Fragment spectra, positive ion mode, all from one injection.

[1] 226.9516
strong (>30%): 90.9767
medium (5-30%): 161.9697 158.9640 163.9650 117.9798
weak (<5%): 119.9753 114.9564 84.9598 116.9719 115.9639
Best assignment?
Likely inorganic or metal-containing ion. Estimated probability 0.80. Observed at 534 s.

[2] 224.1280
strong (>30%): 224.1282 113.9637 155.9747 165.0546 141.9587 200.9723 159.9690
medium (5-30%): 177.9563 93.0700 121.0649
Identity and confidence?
Composition C12H18NO3+; not identified further. This scan alone may not settle the call. Some main peaks are unassigned, so the spectrum may be mixed. Observed at 521 s.

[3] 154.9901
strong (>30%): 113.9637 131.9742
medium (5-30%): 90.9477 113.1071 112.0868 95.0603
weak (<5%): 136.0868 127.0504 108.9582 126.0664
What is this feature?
Likely iron adduct ion: FeC4H7N2O+. Estimated probability 0.96. Observed at 523 s.

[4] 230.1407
strong (>30%): 230.1405 [precursor]
medium (5-30%): 148.0866 [C8H10N3+] 149.0719 189.1134 [C10H13N4+] 190.0977 162.9975
weak (<5%): 211.1264 149.0821 [C7H9N4+] 107.0601 [C6H7N2+] 90.9766
Which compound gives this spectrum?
Tentative composition C12H16N5+. Class: Diazines. Estimated probability 0.81. Observed at 520 s.

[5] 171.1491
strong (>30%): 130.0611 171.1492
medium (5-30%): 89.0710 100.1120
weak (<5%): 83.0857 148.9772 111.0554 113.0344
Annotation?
Ion C9H19N2O+, likely [M+H]+ of C9H18N2O; structure open. Some main peaks are unassigned, so the spectrum may be mixed. Observed at 537 s.

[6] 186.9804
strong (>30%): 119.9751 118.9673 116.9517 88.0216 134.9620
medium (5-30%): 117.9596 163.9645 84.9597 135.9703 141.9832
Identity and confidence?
Likely inorganic or metal-containing ion. Estimated probability 0.80. Observed at 538 s.

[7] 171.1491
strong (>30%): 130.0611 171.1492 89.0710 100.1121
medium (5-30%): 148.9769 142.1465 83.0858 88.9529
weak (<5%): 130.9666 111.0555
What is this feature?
Ion C9H19N2O+, likely [M+H]+ of C9H18N2O; structure open. Observed at 521 s.

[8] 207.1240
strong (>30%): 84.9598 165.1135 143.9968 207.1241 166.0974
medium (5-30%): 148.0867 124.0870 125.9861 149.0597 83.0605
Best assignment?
Composition C10H15N4O+; not identified further. Observed at 525 s.

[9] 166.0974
strong (>30%): 124.0870 [C6H10N3+] 166.0975 [precursor]
medium (5-30%): 84.9598 125.0709 [C6H9N2O+] 125.0904 83.0605 [C4H7N2+] 125.0821 148.0868 [C8H10N3+]
weak (<5%): 102.9703 84.0445
Best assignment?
Ion C8H12N3O+, likely [M+H]+ of C8H11N3O; structure open. Estimated probability 0.87. Observed at 534 s.
Possible structures for C8H11N3O [M+H]+ (probability): 5% N-(2,4-diaminophenyl)acetamide, CC(=O)Nc1ccc(N)cc1N; 5% CC(=O)Nc1cnc(C)nc1C (in silico); 3% N-(2,5-dimethylpyrimidin-4-yl)acetamide, CC(=O)Nc1nc(C)ncc1C (in silico); 87% not listed

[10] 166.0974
strong (>30%): 124.0869 [C6H10N3+] 84.9598 166.0974 [precursor]
medium (5-30%): 102.9702 125.0708 [C6H9N2O+] 83.0605 [C4H7N2+] 125.0904 125.0821 148.0867 [C8H10N3+]
weak (<5%): 120.9807
What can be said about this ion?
Ion C8H12N3O+, likely [M+H]+ of C8H11N3O; structure open. Estimated probability 0.87. Observed at 523 s.
Possible structures for C8H11N3O [M+H]+ (probability): 5% N-(2,4-diaminophenyl)acetamide, CC(=O)Nc1ccc(N)cc1N; 5% CC(=O)Nc1cnc(C)nc1C (in silico); 3% N-(2,5-dimethylpyrimidin-4-yl)acetamide, CC(=O)Nc1nc(C)ncc1C (in silico); 87% not listed

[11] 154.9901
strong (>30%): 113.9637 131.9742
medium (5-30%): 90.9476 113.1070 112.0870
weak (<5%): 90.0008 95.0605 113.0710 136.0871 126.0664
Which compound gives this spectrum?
Likely iron adduct ion: FeC4H7N2O+. Estimated probability 0.96. Observed at 529 s.

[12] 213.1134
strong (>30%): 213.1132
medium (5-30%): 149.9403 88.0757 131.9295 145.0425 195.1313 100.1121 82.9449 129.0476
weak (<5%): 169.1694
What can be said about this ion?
Composition C12H13N4+; not identified further. This ion alone may not settle the call. Observed at 531 s.

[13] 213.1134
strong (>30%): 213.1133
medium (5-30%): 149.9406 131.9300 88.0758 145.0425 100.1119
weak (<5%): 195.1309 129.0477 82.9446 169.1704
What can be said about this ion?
Tentative composition C12H13N4+. This ion alone may not settle the call. Observed at 537 s.

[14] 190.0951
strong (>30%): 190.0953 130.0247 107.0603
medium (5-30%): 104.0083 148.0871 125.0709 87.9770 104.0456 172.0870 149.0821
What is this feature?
Formula: undetermined. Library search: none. Observed at 539 s.

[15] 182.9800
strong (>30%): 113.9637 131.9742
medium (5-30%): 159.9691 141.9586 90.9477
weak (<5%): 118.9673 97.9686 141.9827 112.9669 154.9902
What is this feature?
Likely inorganic or metal-containing ion. Estimated probability 0.80. Observed at 530 s.

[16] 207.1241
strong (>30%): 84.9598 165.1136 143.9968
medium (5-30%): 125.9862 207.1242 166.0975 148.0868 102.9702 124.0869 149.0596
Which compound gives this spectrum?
Composition C10H15N4O+; not identified further. This scan alone may not settle the call. Some main peaks are unassigned, so the spectrum may be mixed. Observed at 519 s.

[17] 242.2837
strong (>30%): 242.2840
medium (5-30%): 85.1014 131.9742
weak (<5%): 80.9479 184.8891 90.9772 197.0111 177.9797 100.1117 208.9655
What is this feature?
Composition C16H36N+; not identified further. Observed at 527 s.

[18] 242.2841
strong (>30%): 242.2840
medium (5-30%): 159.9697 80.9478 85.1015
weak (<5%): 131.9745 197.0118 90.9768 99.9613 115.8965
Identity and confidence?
Composition C16H36N+; not identified further. This scan alone may not settle the call. Observed at 522 s.

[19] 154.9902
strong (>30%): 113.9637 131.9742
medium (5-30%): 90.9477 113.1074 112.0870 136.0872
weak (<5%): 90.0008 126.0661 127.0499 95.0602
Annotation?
Likely iron adduct ion: FeC4H7N2O+. Estimated probability 0.96. Observed at 534 s.

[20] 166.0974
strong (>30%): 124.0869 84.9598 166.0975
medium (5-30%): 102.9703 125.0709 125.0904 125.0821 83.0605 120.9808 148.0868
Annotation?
Tentative composition C8H12N3O+. Observed at 518 s.

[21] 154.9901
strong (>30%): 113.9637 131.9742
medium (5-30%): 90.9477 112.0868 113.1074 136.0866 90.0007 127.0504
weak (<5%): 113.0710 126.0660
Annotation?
Likely iron adduct ion: FeC4H7N2O+. Estimated probability 0.96. Observed at 539 s.

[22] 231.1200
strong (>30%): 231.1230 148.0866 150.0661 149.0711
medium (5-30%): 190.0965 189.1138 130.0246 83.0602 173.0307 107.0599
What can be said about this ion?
Formula: undetermined. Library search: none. Observed at 537 s.

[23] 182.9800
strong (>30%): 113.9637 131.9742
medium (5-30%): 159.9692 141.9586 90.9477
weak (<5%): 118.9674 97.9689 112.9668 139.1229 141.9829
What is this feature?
Likely inorganic or metal-containing ion. Estimated probability 0.80. Observed at 535 s.

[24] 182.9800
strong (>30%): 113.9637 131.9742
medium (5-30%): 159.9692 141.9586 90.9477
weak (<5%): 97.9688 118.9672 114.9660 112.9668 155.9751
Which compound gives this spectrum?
Likely inorganic or metal-containing ion. Estimated probability 0.80. Observed at 525 s.

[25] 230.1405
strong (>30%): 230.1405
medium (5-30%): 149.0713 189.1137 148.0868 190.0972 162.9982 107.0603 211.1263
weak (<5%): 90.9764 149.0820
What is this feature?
Tentative composition C12H16N5+. Observed at 534 s.

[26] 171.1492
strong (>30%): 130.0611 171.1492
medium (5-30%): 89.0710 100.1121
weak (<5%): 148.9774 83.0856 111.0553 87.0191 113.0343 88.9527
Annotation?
Ion C9H19N2O+, likely [M+H]+ of C9H18N2O; structure open. Some main peaks are unassigned, so the spectrum may be mixed. Observed at 532 s.

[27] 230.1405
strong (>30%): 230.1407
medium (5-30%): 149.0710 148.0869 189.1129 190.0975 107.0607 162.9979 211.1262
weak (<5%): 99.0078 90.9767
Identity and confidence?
Tentative composition C12H16N5+. Observed at 529 s.

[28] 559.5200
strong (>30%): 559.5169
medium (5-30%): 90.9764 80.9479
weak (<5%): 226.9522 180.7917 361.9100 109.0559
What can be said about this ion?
Likely inorganic or metal-containing ion. This scan alone may not settle the call. Estimated probability 0.70. Observed at 537 s.

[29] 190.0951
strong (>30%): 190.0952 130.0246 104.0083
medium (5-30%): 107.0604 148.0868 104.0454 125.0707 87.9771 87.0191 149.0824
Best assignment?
Formula: undetermined. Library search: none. Observed at 533 s.

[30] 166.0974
strong (>30%): 124.0869 [C6H10N3+] 84.9598 166.0975 [precursor]
medium (5-30%): 125.0709 [C6H9N2O+] 102.9702 125.0904 148.0869 [C8H10N3+] 83.0605 [C4H7N2+] 125.0821
weak (<5%): 84.0445
What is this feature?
Ion C8H12N3O+, likely [M+H]+ of C8H11N3O; structure open. Estimated probability 0.87. Observed at 529 s.
Possible structures for C8H11N3O [M+H]+ (probability): 5% N-(2,4-diaminophenyl)acetamide, CC(=O)Nc1ccc(N)cc1N; 5% CC(=O)Nc1cnc(C)nc1C (in silico); 3% N-(2,5-dimethylpyrimidin-4-yl)acetamide, CC(=O)Nc1nc(C)ncc1C (in silico); 87% not listed

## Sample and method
Mass spectrometer: Q Exactive
Sample: run type: blank
Title: ONR MouseStudy
Repository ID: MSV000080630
